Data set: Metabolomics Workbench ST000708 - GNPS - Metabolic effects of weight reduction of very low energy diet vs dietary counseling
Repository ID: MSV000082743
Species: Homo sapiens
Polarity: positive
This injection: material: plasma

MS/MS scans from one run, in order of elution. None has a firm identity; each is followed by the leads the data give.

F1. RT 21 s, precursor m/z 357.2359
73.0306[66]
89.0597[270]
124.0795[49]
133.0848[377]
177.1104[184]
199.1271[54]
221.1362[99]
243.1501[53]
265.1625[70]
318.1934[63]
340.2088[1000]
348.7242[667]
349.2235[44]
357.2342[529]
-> Mass differences fit NH3 to 340.2088. By mass alone: 89.0597 C4H9O2+. Commonly read as 89.0597 (polyethylene glycol unit), though other structures fit. No confident formula. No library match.

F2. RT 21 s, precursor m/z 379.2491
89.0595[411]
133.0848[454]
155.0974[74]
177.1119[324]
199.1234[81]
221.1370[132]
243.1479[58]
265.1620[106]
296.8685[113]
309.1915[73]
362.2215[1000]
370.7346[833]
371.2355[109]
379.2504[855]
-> Mass differences fit NH3 to 362.2215. By mass alone: 89.0595 C4H9O2+. Commonly read as 89.0595 (polyethylene glycol unit), though other structures fit. No confident formula. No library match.

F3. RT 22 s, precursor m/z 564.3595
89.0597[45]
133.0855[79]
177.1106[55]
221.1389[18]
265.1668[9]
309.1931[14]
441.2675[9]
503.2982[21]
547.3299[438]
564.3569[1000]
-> [M+NH4]+ of C24H50O13, probably dodecaethylene glycol, OCCOCCOCCOCCOCCOCCOCCOCCOCCOCCOCCOCCO.
Fragment ions: m/z 89.0597 C4H9O2+; m/z 133.0855 C6H13O3+; m/z 221.1389 C10H21O5+; m/z 547.3299 C24H51O13+ (loss of NH3); m/z 564.3569 C24H54NO13+ (precursor)
Ranked candidates for C24H50O13 [M+NH4]+: dodecaethylene glycol, OCCOCCOCCOCCOCCOCCOCCOCCOCCOCCOCCOCCO, p=0.80; something else, p=0.20

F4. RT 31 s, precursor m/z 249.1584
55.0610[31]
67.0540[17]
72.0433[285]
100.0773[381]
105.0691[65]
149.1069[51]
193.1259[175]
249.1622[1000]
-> By mass alone: 149.1069 C9H13N2+, 105.0691 C8H9+, 72.0433 C3H6NO+. No confident formula. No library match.

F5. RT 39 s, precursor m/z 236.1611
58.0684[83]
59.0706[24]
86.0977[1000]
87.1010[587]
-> Ion formula probably C12H23NNaO2+. Another ion of the same compound would help confirm this.

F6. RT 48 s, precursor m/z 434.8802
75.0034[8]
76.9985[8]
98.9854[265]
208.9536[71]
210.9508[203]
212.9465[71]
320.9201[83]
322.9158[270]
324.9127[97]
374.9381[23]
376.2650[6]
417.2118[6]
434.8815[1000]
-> Reads as inorganic or metal-containing ion.

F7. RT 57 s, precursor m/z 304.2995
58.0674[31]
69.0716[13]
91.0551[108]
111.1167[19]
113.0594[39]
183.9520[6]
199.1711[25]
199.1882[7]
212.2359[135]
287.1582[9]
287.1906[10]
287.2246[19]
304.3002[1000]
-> Ion formula probably C21H38N+. The call may need more than this one scan.

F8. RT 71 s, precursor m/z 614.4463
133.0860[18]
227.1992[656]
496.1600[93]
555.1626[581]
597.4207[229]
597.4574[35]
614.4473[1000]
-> [M+NH4]+ of C30H60O11; a weak lead is CCCCCCCCCCCC(=O)OCCOCCOCCOCCOCCOCCOCCOCCOCCO or something close to it.
Fragment ions: m/z 227.1992 C14H27O2+; m/z 597.4207 C30H61O11+ (loss of NH3); m/z 614.4473 C30H64NO11+ (precursor)
Ranked candidates for C30H60O11 [M+NH4]+: CCCCCCCCCCCC(=O)OCCOCCOCCOCCOCCOCCOCCOCCOCCO, p=0.65; something else, p=0.35

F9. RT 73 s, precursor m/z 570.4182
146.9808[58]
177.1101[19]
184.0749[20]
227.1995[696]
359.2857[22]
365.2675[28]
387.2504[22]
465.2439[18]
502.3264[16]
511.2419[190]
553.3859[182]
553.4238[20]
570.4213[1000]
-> [M+NH4]+ of C28H56O10; a weak lead is CCCCCCCCCCCC(=O)OCCOCCOCCOCCOCCOCCOCCOCCO or something close to it.
Fragment ions: m/z 227.1995 C14H27O2+; m/z 570.4213 C28H60NO10+ (precursor)
Ranked candidates for C28H56O10 [M+NH4]+: CCCCCCCCCCCC(=O)OCCOCCOCCOCCOCCOCCOCCOCCO, p=0.60; something else, p=0.40

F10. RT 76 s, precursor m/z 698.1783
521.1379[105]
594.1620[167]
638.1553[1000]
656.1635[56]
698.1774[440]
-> Mass differences fit C2H4O2 to 638.1553. Tentative formulas, best first: C26H36NO21+ 0.09. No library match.

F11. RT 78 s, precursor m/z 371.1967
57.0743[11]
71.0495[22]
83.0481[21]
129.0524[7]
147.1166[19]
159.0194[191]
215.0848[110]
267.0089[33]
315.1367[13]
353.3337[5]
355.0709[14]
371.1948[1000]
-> Reads as metal adduct ion.

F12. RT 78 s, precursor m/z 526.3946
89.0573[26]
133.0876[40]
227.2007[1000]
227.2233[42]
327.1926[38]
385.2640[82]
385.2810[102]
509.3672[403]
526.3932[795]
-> [M+NH4]+ of C26H52O9; probably CCCCCCCCCCCC(=O)OCCOCCOCCOCCOCCOCCOCCO or a near isomer. Likely class: Fatty Acyls.
Fragment ions: m/z 227.2007 C14H27O2+; m/z 509.3672 C26H53O9+ (loss of NH3); m/z 526.3932 C26H56NO9+ (precursor)
Ranked candidates for C26H52O9 [M+NH4]+: CCCCCCCCCCCC(=O)OCCOCCOCCOCCOCCOCCOCCO, p=0.72; something else, p=0.28

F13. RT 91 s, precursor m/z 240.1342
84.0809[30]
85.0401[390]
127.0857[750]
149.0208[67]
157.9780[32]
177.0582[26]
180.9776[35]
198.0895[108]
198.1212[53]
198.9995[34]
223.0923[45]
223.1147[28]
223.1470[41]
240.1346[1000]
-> By mass alone: 85.0401 C3H5N2O+. Tentative formulas, best first: C11H18N3O3+ 0.11. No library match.

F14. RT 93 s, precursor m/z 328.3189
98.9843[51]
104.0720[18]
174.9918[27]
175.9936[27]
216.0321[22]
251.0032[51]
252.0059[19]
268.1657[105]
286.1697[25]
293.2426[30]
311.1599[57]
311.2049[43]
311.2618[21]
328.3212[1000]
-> No confident formula. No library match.

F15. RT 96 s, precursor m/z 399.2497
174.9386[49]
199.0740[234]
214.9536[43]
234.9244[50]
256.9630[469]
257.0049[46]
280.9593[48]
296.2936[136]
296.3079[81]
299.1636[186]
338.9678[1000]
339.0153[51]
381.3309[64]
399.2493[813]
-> Ion formula probably C18H40O7P+.
